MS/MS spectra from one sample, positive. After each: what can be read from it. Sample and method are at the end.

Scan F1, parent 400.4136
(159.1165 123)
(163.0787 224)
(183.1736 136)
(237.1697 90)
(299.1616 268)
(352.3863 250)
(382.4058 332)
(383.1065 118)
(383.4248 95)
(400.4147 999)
The ion is C25H54NO2+. This scan alone may not settle the call. RT = 9.7 min

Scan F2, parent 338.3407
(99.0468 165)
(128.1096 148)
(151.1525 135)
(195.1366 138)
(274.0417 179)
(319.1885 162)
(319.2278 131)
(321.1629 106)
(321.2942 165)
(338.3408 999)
Best ion formula, uncertain: C22H44NO+. This scan alone may not settle the call. RT = 9.7 min

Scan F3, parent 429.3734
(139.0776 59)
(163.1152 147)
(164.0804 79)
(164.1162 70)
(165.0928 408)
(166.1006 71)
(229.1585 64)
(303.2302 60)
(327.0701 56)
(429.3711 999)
The ion is C29H49O2+. This scan alone may not settle the call. RT = 9.7 min

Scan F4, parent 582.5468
(250.2491 37)
(262.2511 128) <C18H32N+>
(283.2615 81) <C18H35O2+>
(326.3033 999) <C20H40NO2+>
(327.3079 229)
(344.3157 101) <C20H42NO3+>
(562.5171 118)
(563.5180 80)
(564.5272 48)
(582.5471 198) <C36H72NO4+ precursor>
The ion is C36H72NO4+. This scan alone may not settle the call. RT = 9.7 min

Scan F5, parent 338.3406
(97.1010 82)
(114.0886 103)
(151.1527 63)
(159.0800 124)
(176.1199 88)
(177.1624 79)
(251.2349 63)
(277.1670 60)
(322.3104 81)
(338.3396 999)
Best ion formula, uncertain: C22H44NO+. RT = 9.7 min

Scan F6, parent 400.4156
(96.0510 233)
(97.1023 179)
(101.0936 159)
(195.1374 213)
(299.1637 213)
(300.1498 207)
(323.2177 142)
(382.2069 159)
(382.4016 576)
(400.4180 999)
Best ion formula, uncertain: C25H54NO2+. This scan alone may not settle the call. RT = 9.7 min

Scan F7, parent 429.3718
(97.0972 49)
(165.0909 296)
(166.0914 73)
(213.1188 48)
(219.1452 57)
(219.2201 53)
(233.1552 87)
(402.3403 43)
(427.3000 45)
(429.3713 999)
Best ion formula, uncertain: C29H49O2+. RT = 9.7 min

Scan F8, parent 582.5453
(250.2529 72) <C17H32N+>
(262.2513 212) <C18H32N+>
(263.2547 86)
(326.3053 999) <C20H40NO2+>
(327.3066 253)
(344.3162 130) <C20H42NO3+>
(544.5018 50)
(562.5190 198)
(563.5173 75)
(582.5456 192) <C36H72NO4+ precursor>
The ion is C36H72NO4+. This scan alone may not settle the call. RT = 9.7 min

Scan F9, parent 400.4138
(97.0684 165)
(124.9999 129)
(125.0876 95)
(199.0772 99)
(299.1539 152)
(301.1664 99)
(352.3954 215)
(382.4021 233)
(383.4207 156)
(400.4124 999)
Best ion formula, uncertain: C25H54NO2+. RT = 9.7 min

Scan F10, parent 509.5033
(226.2152 230) <C14H28NO+>
(253.2615 395) <C16H33N2+>
(254.2464 936) <C16H32NO+>
(255.2470 324)
(271.2697 196)
(281.3005 130)
(282.2797 999) <C18H36NO+>
(283.2902 145)
(299.3030 239) <C18H39N2O+>
(509.5049 823) <C32H65N2O2+ precursor>
Best ion formula, uncertain: C32H65N2O2+. This scan alone may not settle the call. RT = 9.7 min.
Chance of each structure for C32H64N2O2 [M+H]+: N-[2-(tetradecanoylamino)ethyl]hexadecanamide, CCCCCCCCCCCCCCCC(=O)NCCNC(=O)CCCCCCCCCCCCC, p=0.10; none of these, p=0.90

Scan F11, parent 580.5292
(250.2508 141) <C17H32N+>
(262.2518 713) <C18H32N+>
(263.2592 122)
(264.2610 100)
(280.2619 184) <C18H34NO+>
(326.3041 999) <C20H40NO2+>
(327.3077 122)
(544.5043 102) <C36H66NO2+>
(562.5169 460) <C36H68NO3+>
(563.5213 256)
Tentatively the lipid Cer 36:2;O3 (C36H69NO4, [M+H]+). RT = 9.7 min

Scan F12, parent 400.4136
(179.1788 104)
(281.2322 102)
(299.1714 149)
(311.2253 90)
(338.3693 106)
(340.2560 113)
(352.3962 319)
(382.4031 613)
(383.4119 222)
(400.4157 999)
Best ion formula, uncertain: C25H54NO2+. RT = 9.7 min

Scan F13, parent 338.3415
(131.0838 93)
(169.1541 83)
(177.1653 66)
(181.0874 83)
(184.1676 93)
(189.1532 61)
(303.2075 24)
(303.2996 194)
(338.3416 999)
The ion is C22H44NO+. This scan alone may not settle the call. RT = 9.8 min

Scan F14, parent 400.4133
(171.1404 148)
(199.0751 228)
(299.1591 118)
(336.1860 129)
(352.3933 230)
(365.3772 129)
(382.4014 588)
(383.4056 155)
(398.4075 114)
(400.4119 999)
The ion is C25H54NO2+. RT = 9.8 min

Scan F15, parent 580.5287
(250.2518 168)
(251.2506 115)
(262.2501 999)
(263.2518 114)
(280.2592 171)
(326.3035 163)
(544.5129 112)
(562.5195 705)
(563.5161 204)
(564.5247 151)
The ion is C36H70NO4+. This scan alone may not settle the call. Much of the strong signal is not assigned to this ion. RT = 9.8 min

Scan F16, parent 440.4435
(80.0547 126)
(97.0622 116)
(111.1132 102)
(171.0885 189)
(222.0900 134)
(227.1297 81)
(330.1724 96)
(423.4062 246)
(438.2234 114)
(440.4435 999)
Best ion formula, uncertain: C28H58NO2+. This scan alone may not settle the call. RT = 9.8 min

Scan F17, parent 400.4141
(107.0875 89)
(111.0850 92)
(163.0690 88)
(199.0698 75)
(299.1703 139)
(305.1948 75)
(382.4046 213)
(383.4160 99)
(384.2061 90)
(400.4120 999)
The ion is C25H54NO2+. RT = 9.8 min

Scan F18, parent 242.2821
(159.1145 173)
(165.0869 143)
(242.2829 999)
The ion is C16H36N+. This scan alone may not settle the call. RT = 9.8 min

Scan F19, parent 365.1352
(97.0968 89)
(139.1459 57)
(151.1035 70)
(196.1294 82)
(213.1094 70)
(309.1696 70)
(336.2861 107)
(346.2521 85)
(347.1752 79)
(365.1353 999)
The ion is C20H22NaO5+. This ion alone may not settle the call. RT = 9.8 min

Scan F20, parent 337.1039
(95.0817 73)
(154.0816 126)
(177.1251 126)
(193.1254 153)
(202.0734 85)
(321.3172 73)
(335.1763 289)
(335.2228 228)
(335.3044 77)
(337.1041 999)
Best ion formula, uncertain: C18H18NaO5+. RT = 9.8 min

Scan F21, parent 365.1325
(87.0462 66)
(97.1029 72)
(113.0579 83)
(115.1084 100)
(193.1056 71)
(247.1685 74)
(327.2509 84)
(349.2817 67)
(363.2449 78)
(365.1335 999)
Best ion formula, uncertain: C20H22NaO5+. This ion alone may not settle the call. RT = 9.8 min

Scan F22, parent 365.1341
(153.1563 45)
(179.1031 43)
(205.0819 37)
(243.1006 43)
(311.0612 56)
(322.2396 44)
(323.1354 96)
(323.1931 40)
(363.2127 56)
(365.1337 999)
Best ion formula, uncertain: C20H22NaO5+. This ion alone may not settle the call. RT = 9.9 min

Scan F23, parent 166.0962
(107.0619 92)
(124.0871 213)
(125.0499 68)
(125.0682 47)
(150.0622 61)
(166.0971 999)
Best ion formula, uncertain: C8H12N3O+. This scan alone may not settle the call. RT = 9.9 min

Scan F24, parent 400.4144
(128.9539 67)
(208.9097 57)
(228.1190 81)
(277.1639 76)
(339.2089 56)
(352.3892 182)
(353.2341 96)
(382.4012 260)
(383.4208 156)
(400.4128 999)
C25H54NO2+; most likely C25H53NO2 as [M+H]+. No structure assigned. RT = 9.9 min

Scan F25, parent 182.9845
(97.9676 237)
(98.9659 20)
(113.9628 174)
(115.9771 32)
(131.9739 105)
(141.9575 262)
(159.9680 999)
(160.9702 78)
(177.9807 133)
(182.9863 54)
Reads as inorganic or metal-containing ion. RT = 10.0 min

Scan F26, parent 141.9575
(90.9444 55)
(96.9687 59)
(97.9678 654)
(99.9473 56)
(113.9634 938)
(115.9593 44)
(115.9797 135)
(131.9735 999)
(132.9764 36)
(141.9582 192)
Reads as inorganic or metal-containing ion. RT = 10.0 min

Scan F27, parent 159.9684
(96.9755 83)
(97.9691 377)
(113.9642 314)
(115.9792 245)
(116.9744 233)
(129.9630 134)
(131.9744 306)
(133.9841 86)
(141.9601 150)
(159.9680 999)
Reads as inorganic or metal-containing ion. RT = 10.0 min

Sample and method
Source: Homo sapiens
Instrument: maXis
Preparation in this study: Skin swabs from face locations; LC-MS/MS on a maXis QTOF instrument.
Sample: material: facial skin swab; treatment: Colgate facial cleanser; time: day 1, 0 hours after first use
Dataset: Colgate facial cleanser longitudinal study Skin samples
